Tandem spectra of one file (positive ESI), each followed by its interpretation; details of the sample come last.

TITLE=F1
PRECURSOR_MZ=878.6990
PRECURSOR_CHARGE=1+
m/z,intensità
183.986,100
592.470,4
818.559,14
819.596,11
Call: Ion formula probably C52H97NO7P+. A better scan would help confirm this. Elutes at 24.1 min.

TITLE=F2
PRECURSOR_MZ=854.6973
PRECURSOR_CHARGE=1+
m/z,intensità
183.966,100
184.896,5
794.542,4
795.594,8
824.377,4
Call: Ion formula probably C50H97NO7P+. A better scan would help confirm this. Some main peaks are unassigned, so the spectrum may be mixed. Elutes at 24.1 min.

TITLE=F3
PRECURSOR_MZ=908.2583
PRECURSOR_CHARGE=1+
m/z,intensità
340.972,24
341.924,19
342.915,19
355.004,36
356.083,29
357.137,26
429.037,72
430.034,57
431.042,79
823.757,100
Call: Likely siloxane background ion. A better scan would help confirm this. (p = 0.93). Elutes at 24.1 min.

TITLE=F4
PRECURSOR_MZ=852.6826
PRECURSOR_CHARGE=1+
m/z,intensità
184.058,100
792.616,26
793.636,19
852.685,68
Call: Composition C50H95NO7P+; not identified further. A better scan would help confirm this. Elutes at 24.2 min.

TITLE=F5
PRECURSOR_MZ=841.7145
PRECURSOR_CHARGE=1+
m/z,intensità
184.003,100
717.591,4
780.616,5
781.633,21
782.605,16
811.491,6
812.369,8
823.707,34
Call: Ion formula probably C49H98N2O6P+. A better scan would help confirm this. Elutes at 24.2 min.

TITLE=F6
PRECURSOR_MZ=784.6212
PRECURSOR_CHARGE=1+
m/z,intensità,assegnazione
337.225,18,C19H31NO4+•
448.295,100,
766.546,10,
Call: A weak lead: PE 40:1, C45H88NO8P, [M+H-H2O]+. (p = 0.53). Elutes at 24.2 min.

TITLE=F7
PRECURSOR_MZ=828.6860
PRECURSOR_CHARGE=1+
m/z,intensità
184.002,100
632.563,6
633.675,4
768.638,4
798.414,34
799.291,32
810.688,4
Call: Ion formula probably C48H95NO7P+. A better scan would help confirm this. Elutes at 24.2 min.

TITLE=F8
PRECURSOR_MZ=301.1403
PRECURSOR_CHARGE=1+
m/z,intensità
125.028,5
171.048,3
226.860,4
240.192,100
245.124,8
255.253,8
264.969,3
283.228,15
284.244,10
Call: Composition C16H22NaO4+; not identified further. Another ion of the same compound would help confirm this. Some main peaks are unassigned, so the spectrum may be mixed. Elutes at 24.4 min.

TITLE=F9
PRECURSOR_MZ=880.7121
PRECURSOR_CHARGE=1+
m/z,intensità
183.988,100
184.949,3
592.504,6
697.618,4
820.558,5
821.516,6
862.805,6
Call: Ion formula probably C52H99NO7P+. A better scan would help confirm this. Elutes at 24.4 min.

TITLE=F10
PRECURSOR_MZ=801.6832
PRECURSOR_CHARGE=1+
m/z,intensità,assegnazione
184.037,100,C4H11NO5P+
782.995,4,
783.695,25,
Call: A weak lead: SM 41:1;O2, C46H93N2O6P, [M+H]+. (p = 0.55). Elutes at 24.4 min.

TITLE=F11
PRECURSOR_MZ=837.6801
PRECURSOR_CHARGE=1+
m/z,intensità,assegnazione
146.982,11,C2H5NaO4P+
654.617,100,
778.609,42,C44H86NNaO6P+ loss of C3H9N
837.686,6,precursor
Call: Likely the lipid SM 42:1;O2 (C47H95N2O6P, [M+Na]+). (p = 0.83). Elutes at 24.4 min.

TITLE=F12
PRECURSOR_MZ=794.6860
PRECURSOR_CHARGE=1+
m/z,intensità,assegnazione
264.195,65,
368.353,4,
602.571,5,C36H76NO5+
614.534,100,C36H72NO6+
616.571,17,
632.583,29,C37H78NO6+
Call: A weak lead: HexCer 42:1;O2, C48H93NO8, [M+H-H2O]+. (p = 0.64). Elutes at 24.4 min.

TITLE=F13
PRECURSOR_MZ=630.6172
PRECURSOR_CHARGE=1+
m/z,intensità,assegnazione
252.269,13,C17H34N+
264.269,100,C18H34N+
282.279,20,C18H36NO+
Call: A weak lead: Cer 42:2;O2, C42H81NO3, [M+H-H2O]+. (p = 0.67). Elutes at 24.4 min.

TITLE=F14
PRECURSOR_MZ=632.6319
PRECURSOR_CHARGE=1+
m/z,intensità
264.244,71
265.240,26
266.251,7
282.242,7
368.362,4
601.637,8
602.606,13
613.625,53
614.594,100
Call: Composition C42H82NO2+; not identified further. A better scan would help confirm this. Elutes at 24.5 min.

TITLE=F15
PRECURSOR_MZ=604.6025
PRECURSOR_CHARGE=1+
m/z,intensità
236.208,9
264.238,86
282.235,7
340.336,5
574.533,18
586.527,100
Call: Composition C40H78NO2+; not identified further. A better scan would help confirm this. Some main peaks are unassigned, so the spectrum may be mixed. Elutes at 24.5 min.

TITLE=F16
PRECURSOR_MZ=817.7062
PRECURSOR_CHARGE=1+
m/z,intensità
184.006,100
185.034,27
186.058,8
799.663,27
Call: Ion formula probably C47H96N2O6P+. The selected precursor is its M+2 isotope peak. Elutes at 24.5 min.

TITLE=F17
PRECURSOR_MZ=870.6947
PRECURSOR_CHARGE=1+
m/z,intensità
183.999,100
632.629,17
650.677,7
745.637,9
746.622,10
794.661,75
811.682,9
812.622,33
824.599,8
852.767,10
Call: Ion formula probably C50H97NO8P+. A better scan would help confirm this. Elutes at 24.5 min.

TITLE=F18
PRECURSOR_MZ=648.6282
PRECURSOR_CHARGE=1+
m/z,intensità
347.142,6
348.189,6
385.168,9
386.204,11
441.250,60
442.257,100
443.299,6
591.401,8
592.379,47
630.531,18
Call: Composition C42H82NO3+; not identified further. A better scan would help confirm this. Some main peaks are unassigned, so the spectrum may be mixed. Elutes at 24.5 min.

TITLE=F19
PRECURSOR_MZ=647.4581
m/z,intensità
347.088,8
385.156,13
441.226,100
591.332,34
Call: Composition C42H64O3P+; not identified further. A better scan would help confirm this. Some main peaks are unassigned, so the spectrum may be mixed. Elutes at 24.6 min.

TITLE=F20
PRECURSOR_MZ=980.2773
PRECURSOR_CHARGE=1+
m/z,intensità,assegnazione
266.892,8,
280.987,73,
298.944,16,
324.896,6,
340.962,34,C8H5O15+
354.997,51,
358.976,8,
415.000,11,C11H11O17+
429.025,100,
503.010,74,C21H11O15+
Call: Likely formula C45H51NO22 ([M+Na]+, ion C45H51NNaO22+). A better scan would help confirm this. (p = 0.88). Elutes at 24.6 min.

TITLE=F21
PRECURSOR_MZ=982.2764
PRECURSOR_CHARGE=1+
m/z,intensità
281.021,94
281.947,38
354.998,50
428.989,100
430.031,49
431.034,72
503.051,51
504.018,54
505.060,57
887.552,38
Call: Likely siloxane background ion. A better scan would help confirm this. (p = 0.93). Elutes at 24.6 min.

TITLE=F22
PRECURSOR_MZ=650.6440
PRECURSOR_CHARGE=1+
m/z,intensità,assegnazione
266.285,17,C18H36N+
284.295,35,C18H38NO+
302.306,8,C18H40NO2+
366.373,3,
614.624,7,C42H80NO+ loss of 2 H2O
632.635,100,C42H82NO2+ loss of H2O
Call: A weak lead: Cer 42:1;O2, C42H83NO3, [M+H]+. (p = 0.67). Elutes at 24.7 min.

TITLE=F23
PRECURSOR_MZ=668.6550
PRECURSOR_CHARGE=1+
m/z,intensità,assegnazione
264.269,35,C18H34N+
265.253,12,C18H33O+
282.280,54,C18H36NO+
283.264,7,C18H35O2+
300.290,56,C18H38NO2+
311.295,6,C20H39O2+
318.300,23,C18H40NO3+
368.389,15,C24H50NO+
632.635,19,C42H82NO2+ loss of 2 H2O
650.646,100,C42H84NO3+ loss of H2O
Call: Likely the lipid Cer 42:0;O3 (C42H85NO4, [M+H]+). (p = 0.72). Elutes at 24.8 min.

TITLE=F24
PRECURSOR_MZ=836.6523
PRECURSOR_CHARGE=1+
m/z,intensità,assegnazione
361.186,16,
476.305,100,C28H45O4P+•
776.517,3,
777.544,5,
818.549,12,
Call: Composition C49H91NO7P+; not identified further. A better scan would help confirm this. (p = 0.96). Elutes at 24.9 min.

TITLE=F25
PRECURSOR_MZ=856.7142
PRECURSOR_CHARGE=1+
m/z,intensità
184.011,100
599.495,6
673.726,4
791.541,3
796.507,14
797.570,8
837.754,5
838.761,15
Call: Ion formula probably C50H99NO7P+. A better scan would help confirm this. Some main peaks are unassigned, so the spectrum may be mixed. Elutes at 24.9 min.

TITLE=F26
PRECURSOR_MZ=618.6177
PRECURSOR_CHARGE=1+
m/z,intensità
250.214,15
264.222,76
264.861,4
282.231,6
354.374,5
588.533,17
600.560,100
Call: Composition C41H80NO2+; not identified further. A better scan would help confirm this. Some main peaks are unassigned, so the spectrum may be mixed. Elutes at 24.9 min.

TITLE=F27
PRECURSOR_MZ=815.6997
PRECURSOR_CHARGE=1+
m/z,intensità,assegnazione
184.029,100,C8H9O3P+•
674.774,7,
797.707,26,
799.712,5,
Call: Likely formula C47H95N2O6P ([M+H]+, ion C47H96N2O6P+). A better scan would help confirm this. (p = 0.93). Elutes at 24.9 min.

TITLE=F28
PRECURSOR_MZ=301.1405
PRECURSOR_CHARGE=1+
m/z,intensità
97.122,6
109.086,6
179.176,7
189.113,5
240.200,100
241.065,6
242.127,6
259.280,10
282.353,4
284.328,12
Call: Ion formula probably C16H22NaO4+. A better scan would help confirm this. Some main peaks are unassigned, so the spectrum may be mixed. Elutes at 25.0 min.

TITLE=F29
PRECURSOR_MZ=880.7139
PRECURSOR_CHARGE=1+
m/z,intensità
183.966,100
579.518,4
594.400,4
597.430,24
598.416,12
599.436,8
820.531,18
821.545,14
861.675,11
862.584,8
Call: Ion formula probably C52H99NO7P+. A better scan would help confirm this. Some main peaks are unassigned, so the spectrum may be mixed. Elutes at 25.0 min.

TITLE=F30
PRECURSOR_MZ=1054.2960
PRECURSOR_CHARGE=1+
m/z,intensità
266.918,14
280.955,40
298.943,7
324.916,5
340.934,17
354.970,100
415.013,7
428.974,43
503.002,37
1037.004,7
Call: Likely siloxane background ion. A better scan would help confirm this. (p = 0.93). Elutes at 25.0 min.

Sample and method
Organism or sample type: Homo sapiens
Acquired on: LTQ Velos ETD
Sample: material: blood plasma; method: LC-MS/MS lipidomics positive mode; clinical group: undiagnosed disease network participant (proband or relative)
Project: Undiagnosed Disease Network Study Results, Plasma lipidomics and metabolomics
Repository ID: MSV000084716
